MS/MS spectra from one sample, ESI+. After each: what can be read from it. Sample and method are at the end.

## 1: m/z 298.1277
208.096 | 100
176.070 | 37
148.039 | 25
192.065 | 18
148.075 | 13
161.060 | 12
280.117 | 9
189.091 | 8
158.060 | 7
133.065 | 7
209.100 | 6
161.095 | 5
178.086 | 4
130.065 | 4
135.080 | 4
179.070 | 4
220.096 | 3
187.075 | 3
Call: [M+H]+ of C14H19NO6; best candidate, uncertain: Triticone E, CCC=C1C=CC(=O)C(O)C12C(=O)N(OC)C(C)(O)C2O. It comes off at 2.3 min.
Structure candidates for C14H19NO6 [M+H]+, most likely first: Triticone E, CCC=C1C=CC(=O)C(O)C12C(=O)N(OC)C(C)(O)C2O: 0.53 | something else: 0.47
Fragment ions: 133.065 = C9H9O+ | 148.039 = C8H6NO2+ | 148.075 = C9H10NO+ | 158.060 = C10H8NO+ | 161.060 = C10H9O2+ | 161.095 = C11H13O+ | 176.070 = C10H10NO2+ | 178.086 = C10H12NO2+ | 189.091 = C12H13O2+ | 192.065 = C10H10NO3+ | 208.096 = C11H14NO3+ | 280.117 = C14H18NO5+

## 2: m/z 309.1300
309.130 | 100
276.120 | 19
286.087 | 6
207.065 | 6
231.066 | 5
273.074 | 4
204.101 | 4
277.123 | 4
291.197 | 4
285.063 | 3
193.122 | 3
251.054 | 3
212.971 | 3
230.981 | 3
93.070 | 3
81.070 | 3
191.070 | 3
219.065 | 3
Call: Best ion formula, uncertain: C14H22NaO6+. Another ion of the same compound would help confirm this. It comes off at 1.7 min.

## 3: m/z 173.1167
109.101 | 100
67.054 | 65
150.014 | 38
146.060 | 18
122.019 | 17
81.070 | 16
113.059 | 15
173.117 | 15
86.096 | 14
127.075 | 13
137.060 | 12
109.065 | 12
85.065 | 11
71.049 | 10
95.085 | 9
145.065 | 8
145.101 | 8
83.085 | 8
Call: Neutral losses: C2H6O to 127.075, CH2O2 + H2O to 109.101. Low-mass fragments fit 127.075 C7H11O2+, 113.059 C6H9O2+, 109.101 C8H13+, 95.085 C7H11+, 85.065 C5H9O+, 83.085 C6H11+, 81.070 C6H9+, 71.049 C4H7O+, 67.054 C5H7+. No formula scored well. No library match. It comes off at 2.1 min.

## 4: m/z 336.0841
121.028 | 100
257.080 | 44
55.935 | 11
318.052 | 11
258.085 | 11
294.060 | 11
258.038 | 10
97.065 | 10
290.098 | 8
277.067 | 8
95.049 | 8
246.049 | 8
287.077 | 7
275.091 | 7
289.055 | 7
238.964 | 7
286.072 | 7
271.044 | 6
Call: Neutral losses: C6H6 to 258.038. Low-mass fragments fit 97.065 C6H9O+, 95.049 C6H7O+. No formula scored well. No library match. It comes off at 2.1 min.

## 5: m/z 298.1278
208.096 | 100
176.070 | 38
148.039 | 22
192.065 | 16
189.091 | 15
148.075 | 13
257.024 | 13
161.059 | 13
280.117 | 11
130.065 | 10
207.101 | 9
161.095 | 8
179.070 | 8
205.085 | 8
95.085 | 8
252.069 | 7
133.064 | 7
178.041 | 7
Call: [M+H]+ of C14H19NO6; best candidate, uncertain: Triticone E, CCC=C1C=CC(=O)C(O)C12C(=O)N(OC)C(C)(O)C2O. It comes off at 1.7 min.
Structure candidates for C14H19NO6 [M+H]+, most likely first: Triticone E, CCC=C1C=CC(=O)C(O)C12C(=O)N(OC)C(C)(O)C2O: 0.50 | something else: 0.50
Fragment ions: 95.085 = C7H11+ | 130.065 = C9H8N+ | 133.064 = C9H9O+ | 148.039 = C8H6NO2+ | 148.075 = C9H10NO+ | 161.059 = C10H9O2+ | 161.095 = C11H13O+ | 176.070 = C10H10NO2+ | 179.070 = C10H11O3+ | 189.091 = C12H13O2+ | 192.065 = C10H10NO3+ | 205.085 = C12H13O3+ | 207.101 = C12H15O3+ | 208.096 = C11H14NO3+ | 280.117 = C14H18NO5+

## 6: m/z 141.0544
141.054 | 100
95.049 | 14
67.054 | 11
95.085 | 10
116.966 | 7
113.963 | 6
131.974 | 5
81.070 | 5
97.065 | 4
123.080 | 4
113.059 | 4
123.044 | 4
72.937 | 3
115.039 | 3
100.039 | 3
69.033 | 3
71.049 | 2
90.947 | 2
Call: Likely formula C7H8O3 ([M+H]+, ion C7H9O3+). It comes off at 2.0 min.
Fragment ions: 67.054 = C5H7+ | 69.033 = C4H5O+ | 71.049 = C4H7O+ | 95.049 = C6H7O+ | 97.065 = C6H9O+ | 113.059 = C6H9O2+ | 115.039 = C5H7O3+ | 123.044 = C7H7O2+ | 141.054 = C7H9O3+ precursor

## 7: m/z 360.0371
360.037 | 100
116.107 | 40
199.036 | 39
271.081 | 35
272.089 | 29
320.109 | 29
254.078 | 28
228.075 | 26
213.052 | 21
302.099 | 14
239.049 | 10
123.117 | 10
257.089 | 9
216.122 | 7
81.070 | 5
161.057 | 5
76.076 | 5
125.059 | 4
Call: Low-mass fragments fit 125.059 C7H9O2+, 123.117 C9H15+, 116.107 C6H14NO+, 81.070 C6H9+, 76.076 C3H10NO+. No formula scored well. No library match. It comes off at 1.8 min.

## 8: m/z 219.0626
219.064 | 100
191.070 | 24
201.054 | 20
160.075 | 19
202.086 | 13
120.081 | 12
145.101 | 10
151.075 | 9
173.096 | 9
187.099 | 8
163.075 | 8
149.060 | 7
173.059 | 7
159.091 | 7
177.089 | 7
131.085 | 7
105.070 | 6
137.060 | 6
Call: Low-mass fragments fit 137.060 C8H9O2+, 105.070 C8H9+. No formula scored well. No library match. It comes off at 2.0 min.

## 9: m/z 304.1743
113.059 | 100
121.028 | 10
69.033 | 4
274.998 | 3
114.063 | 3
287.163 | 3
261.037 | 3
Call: Likely formula C14H22O6 ([M+NH4]+, ion C14H26NO6+). Class: Carboxylic acids and derivatives. It comes off at 2.0 min.
Structure candidates for C14H22O6 [M+NH4]+, most likely first: C=C(C)C(=O)OCCOCCOCCOC(=O)C(=C)C: 0.61 | something else: 0.39
Fragment ions: 113.059 = C6H9O2+ | 121.028 = C7H5O2+

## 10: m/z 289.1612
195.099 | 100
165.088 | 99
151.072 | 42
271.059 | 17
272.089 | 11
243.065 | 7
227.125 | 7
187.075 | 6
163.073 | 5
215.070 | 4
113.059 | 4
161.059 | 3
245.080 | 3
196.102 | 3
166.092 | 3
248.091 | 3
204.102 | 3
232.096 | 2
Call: [M+H]+ of C10H20N6O4; best candidate, uncertain: COCN(CO)c1nc(N)nc(N(COC)COC)n1. A better scan would help confirm this. It comes off at 2.4 min.
Structure candidates for C10H20N6O4 [M+H]+, most likely first: COCN(CO)c1nc(N)nc(N(COC)COC)n1: 0.65 | something else: 0.35
Fragment ions: 195.099 = C7H11N6O+ | 227.125 = C8H15N6O2+

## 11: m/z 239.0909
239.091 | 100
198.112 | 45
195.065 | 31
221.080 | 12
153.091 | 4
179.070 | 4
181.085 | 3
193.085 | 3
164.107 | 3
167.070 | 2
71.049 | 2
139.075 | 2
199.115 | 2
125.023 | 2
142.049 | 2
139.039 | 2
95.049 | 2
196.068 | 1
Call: Likely formula C12H14O5 ([M+H]+, ion C12H15O5+). It comes off at 2.4 min.

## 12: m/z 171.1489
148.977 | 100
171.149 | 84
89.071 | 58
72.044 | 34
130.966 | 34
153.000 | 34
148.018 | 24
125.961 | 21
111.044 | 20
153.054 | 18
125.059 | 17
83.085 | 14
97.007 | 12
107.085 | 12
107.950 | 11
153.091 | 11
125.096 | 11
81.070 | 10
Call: Best ion formula, uncertain: C9H19N2O+. Some main peaks are unassigned, so the spectrum may be mixed. It comes off at 1.9 min.

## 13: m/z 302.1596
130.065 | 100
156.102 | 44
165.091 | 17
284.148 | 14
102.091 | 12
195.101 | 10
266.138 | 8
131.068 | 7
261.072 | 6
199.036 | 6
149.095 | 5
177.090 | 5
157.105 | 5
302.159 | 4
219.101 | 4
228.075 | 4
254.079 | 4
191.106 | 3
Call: Best ion formula, uncertain: C14H24NO6+. A better scan would help confirm this. It comes off at 1.8 min.
Fragment ions: 102.091 = C5H12NO+ | 130.065 = C9H8N+ | 149.095 = C10H13O+ | 156.102 = C8H14NO2+ | 165.091 = C10H13O2+ | 177.090 = C11H13O2+ | 195.101 = C11H15O3+ | 219.101 = C13H15O3+ | 266.138 = C14H20NO4+ | 284.148 = C14H22NO5+ | 302.159 = C14H24NO6+ precursor

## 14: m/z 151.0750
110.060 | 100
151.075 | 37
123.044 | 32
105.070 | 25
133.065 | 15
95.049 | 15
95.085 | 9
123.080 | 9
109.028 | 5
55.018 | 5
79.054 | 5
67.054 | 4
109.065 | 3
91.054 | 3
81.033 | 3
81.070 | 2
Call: Ion formula C9H11O2+; adduct and structure open. It comes off at 2.3 min.

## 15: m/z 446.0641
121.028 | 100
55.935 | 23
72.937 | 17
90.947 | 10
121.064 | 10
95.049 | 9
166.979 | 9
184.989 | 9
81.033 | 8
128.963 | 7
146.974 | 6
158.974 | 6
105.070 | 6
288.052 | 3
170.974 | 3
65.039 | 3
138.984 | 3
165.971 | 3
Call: Low-mass fragments fit 121.064 C8H9O+, 105.070 C8H9+, 95.049 C6H7O+, 81.033 C5H5O+. No formula scored well. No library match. It comes off at 2.0 min.

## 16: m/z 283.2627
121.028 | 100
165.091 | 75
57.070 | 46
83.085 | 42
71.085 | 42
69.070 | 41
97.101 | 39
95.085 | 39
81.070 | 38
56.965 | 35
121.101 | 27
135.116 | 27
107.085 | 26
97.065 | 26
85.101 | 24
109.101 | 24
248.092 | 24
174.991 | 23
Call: Ion formula C18H35O2+; adduct and structure open. It comes off at 2.1 min.
Fragment ions: 57.070 = C4H9+ | 69.070 = C5H9+ | 71.085 = C5H11+ | 81.070 = C6H9+ | 83.085 = C6H11+ | 85.101 = C6H13+ | 95.085 = C7H11+ | 97.065 = C6H9O+ | 97.101 = C7H13+ | 107.085 = C8H11+ | 109.101 = C8H13+ | 121.101 = C9H13+ | 135.116 = C10H15+

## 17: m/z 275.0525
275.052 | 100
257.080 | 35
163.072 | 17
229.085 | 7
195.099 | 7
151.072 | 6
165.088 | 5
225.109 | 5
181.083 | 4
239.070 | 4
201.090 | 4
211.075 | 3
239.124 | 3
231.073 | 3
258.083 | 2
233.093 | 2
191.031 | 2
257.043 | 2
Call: Best ion formula, uncertain: C12H12NaO6+. Another ion of the same compound would help confirm this. It comes off at 2.3 min.

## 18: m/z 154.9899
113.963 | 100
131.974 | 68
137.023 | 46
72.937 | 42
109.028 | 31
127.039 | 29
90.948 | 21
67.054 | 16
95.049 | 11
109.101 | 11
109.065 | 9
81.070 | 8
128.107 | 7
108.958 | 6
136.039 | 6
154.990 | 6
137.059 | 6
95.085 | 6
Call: Probably not a sample metabolite as such: iron adduct ion, FeC4H7N2O+. It comes off at 1.8 min.

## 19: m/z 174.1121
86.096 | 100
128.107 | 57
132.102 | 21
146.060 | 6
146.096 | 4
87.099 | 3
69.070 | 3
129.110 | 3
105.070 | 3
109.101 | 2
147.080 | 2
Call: Tentatively N-acetyl-l-leucine, CC(=O)NC(CC(C)C)C(=O)O or a related isomer (C8H15NO3, [M+H]+). It comes off at 2.3 min.
Structure candidates for C8H15NO3 [M+H]+, most likely first: N-acetyl-l-leucine, CC(=O)NC(CC(C)C)C(=O)O: 0.63 | N-Acetyl-allo-isoleucine, CCC(C)C(NC(C)=O)C(=O)O: 0.06 | N-acetyl-d-norleucine, CCCCC(NC(C)=O)C(=O)O: 0.06 | something else: 0.25
Fragment ions: 86.096 = C5H12N+ | 128.107 = C7H14NO+ | 132.102 = C6H14NO2+

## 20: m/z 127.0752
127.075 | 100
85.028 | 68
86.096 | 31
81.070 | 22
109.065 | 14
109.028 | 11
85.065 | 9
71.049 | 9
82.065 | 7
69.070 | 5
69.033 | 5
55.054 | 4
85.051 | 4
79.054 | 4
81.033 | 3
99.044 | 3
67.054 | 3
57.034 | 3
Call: Neutral losses: H2O to 109.065, C2H2O to 85.065, C3H6 to 85.028, CH2O2 to 81.070. Low-mass fragments fit 109.065 C7H9O+, 85.065 C5H9O+, 85.028 C4H5O2+, 82.065 C5H8N+, 81.070 C6H9+, 81.033 C5H5O+, 79.054 C6H7+, 71.049 C4H7O+, 69.070 C5H9+, 69.033 C4H5O+, 55.054 C4H7+. No formula scored well. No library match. It comes off at 2.4 min.

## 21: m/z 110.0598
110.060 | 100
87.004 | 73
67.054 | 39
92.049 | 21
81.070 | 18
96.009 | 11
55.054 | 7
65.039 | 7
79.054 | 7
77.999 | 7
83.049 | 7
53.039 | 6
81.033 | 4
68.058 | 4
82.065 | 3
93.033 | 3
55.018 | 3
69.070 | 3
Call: Likely formula C6H7NO ([M+H]+, ion C6H8NO+). It comes off at 2.1 min.

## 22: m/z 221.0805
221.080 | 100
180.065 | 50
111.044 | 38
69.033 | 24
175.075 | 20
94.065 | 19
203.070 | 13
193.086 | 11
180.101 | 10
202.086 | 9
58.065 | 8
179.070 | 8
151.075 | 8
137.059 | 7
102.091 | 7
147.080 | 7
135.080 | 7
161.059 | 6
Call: Ion formula C12H13O4+; adduct and structure open. It comes off at 1.8 min.
Fragment ions: 69.033 = C4H5O+ | 111.044 = C6H7O2+ | 135.080 = C9H11O+ | 137.059 = C8H9O2+ | 147.080 = C10H11O+ | 151.075 = C9H11O2+ | 161.059 = C10H9O2+ | 175.075 = C11H11O2+ | 179.070 = C10H11O3+ | 193.086 = C11H13O3+ | 203.070 = C12H11O3+ | 221.080 = C12H13O4+ precursor

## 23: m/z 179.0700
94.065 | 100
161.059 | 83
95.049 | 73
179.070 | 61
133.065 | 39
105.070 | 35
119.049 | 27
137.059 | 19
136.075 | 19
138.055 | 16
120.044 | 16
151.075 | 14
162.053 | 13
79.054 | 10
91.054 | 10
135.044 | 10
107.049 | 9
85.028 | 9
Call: Likely formula C10H10O3 ([M+H]+, ion C10H11O3+). It comes off at 2.0 min.
Fragment ions: 79.054 = C6H7+ | 85.028 = C4H5O2+ | 91.054 = C7H7+ | 95.049 = C6H7O+ | 105.070 = C8H9+ | 107.049 = C7H7O+ | 119.049 = C8H7O+ | 133.065 = C9H9O+ | 135.044 = C8H7O2+ | 137.059 = C8H9O2+ | 151.075 = C9H11O2+ | 161.059 = C10H9O2+ | 179.070 = C10H11O3+ precursor

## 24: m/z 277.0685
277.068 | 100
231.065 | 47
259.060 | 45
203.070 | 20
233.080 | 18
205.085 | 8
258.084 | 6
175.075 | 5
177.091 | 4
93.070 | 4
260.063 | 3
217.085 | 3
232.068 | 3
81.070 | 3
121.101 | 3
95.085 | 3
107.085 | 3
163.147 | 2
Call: Low-mass fragments fit 121.101 C9H13+, 107.085 C8H11+, 95.085 C7H11+, 93.070 C7H9+, 81.070 C6H9+. No formula scored well. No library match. It comes off at 1.8 min.

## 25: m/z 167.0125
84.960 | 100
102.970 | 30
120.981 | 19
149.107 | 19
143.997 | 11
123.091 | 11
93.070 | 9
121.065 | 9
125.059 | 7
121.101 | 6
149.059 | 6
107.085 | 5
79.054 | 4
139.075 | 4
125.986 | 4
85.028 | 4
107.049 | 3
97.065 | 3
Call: Probably not a sample metabolite as such: calcium adduct ion, CaC5H7N2O2+. A better scan would help confirm this. It comes off at 1.8 min.

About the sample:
Organism: Alternaria
Acquired on: Q Exactive
Sample: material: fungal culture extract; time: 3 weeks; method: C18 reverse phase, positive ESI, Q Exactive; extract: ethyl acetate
Study: Chemical and Genetic Fungal Diversity
Tags: LCMS, ALTERNARIA
Repository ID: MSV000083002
